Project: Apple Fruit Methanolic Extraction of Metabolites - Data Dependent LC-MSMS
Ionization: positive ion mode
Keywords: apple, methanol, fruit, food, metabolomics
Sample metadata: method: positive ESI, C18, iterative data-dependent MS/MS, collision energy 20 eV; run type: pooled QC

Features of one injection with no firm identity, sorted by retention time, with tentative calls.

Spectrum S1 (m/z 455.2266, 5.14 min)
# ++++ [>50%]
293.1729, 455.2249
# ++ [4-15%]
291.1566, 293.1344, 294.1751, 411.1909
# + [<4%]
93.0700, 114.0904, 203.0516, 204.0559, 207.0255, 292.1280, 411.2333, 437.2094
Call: Best ion formula, uncertain: C21H36NaO9+. Confidence 0.86.
Fragment ions: m/z 455.2249 precursor | m/z 293.1729 C15H26NaO4+ | m/z 291.1566 C15H24NaO4+

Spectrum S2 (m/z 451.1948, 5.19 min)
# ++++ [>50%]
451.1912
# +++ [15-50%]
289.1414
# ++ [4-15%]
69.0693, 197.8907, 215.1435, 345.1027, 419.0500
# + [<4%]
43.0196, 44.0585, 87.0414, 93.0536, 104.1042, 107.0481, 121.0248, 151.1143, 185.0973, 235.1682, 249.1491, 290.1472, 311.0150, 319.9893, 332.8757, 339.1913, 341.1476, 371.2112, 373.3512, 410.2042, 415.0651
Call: Losses from the precursor: C6H10O5 to 289.1414. Fragments with one fitting formula: 69.0693 C5H9+.

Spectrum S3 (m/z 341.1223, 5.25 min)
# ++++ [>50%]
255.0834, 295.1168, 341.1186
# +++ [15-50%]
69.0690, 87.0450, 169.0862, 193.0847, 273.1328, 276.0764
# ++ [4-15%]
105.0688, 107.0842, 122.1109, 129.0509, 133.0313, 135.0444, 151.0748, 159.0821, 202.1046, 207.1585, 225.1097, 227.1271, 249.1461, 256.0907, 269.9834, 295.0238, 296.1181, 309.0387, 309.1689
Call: Losses from the precursor: CH2O2 to 295.1168. Fragments with one fitting formula: 87.0450 C4H7O2+. Ranked ion formulas (unconfirmed): C14H22NaO8+ 0.35.

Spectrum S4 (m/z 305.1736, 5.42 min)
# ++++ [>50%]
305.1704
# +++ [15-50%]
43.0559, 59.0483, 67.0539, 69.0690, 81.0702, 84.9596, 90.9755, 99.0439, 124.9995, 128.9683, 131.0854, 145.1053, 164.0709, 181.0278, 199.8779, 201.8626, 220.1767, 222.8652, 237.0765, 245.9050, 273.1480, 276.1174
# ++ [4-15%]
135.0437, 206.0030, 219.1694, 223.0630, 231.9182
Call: Losses from the precursor: CH4O to 273.1480. Fragments with one fitting formula: 131.0854 C10H11+, 81.0702 C6H9+, 69.0690 C5H9+, 67.0539 C5H7+, 59.0483 C3H7O+.

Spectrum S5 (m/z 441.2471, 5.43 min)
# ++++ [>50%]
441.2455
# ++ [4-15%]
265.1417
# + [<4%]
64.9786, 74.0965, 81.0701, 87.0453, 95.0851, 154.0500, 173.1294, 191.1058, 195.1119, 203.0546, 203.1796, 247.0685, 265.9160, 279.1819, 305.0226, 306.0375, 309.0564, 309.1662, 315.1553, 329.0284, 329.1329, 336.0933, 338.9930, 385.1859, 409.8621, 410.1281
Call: Fragments with one fitting formula: 95.0851 C7H11+, 81.0701 C6H9+, 74.0965 C4H12N+.

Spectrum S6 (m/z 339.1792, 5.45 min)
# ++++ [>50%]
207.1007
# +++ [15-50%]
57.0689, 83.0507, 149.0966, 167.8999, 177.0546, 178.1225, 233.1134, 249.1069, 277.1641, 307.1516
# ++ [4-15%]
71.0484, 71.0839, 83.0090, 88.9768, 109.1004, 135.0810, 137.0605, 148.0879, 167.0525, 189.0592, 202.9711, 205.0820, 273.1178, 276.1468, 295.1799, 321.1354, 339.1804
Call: Best ion formula, uncertain: C16H28NaO6+. Confidence 0.56.
Fragment ions: m/z 339.1804 precursor | m/z 307.1516 C15H24NaO5+ (CH4O lost) | m/z 277.1641 C13H25O6+ (C3H3Na lost) | m/z 207.1007 C10H16NaO3+ | m/z 177.0546 C10H9O3+ | m/z 149.0966 C10H13O+ | m/z 137.0605 C8H9O2+ | m/z 135.0810 C9H11O+ | m/z 109.1004 C8H13+ | m/z 71.0484 C4H7O+

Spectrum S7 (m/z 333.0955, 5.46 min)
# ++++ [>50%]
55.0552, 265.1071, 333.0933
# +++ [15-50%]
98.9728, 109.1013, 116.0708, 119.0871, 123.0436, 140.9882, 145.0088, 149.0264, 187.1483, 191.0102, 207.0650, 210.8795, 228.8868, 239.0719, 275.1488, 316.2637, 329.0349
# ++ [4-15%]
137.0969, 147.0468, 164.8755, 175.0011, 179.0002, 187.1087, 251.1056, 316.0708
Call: Fragments with one fitting formula: 137.0969 C9H13O+, 116.0708 C5H10NO2+, 109.1013 C8H13+, 55.0552 C4H7+.

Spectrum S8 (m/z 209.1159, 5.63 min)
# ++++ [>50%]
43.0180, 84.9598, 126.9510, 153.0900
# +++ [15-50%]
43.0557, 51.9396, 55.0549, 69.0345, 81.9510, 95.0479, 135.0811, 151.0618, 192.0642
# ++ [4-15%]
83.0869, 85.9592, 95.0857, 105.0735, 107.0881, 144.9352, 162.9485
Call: Best ion formula, uncertain: C10H18NaO3+. This spectrum alone may not be enough to confirm it.
